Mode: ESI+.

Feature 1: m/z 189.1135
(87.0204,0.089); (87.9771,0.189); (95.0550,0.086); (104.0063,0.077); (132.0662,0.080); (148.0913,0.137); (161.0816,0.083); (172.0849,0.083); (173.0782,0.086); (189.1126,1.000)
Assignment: Ion formula probably C10H13N4+. Another ion of the same compound would help confirm this. RT = 9.2 min

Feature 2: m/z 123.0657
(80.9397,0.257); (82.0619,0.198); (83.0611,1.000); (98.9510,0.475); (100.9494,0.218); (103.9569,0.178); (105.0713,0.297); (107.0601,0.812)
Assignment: No formula scored well. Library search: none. RT = 9.9 min

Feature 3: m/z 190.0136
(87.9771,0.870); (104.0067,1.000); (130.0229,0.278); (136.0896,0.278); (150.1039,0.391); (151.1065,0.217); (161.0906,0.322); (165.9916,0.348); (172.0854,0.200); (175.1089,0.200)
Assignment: No formula scored well. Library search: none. RT = 10.1 min

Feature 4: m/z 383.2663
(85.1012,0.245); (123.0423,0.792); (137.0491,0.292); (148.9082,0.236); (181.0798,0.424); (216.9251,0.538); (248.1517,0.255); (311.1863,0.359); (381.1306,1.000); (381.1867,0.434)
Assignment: Fragments with one fitting formula: 85.1012 C6H13+. No formula scored well. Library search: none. RT = 10.1 min

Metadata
Sample origin: Homo sapiens
MS platform: impact
Study design: Fecal metabolomics of healthy rural infants sampled repeatedly over a series of study visits in a legume supplementation study. The design supports comparing metabolite profiles across study days within the same infants.
Sample metadata: time: day 2; extract: ethanol-water (9:1); clinical group: healthy; material: feces; method: C18 reverse phase, ESI positive, Maxis Impact HD
Data set: Malawi Legume Study
MassIVE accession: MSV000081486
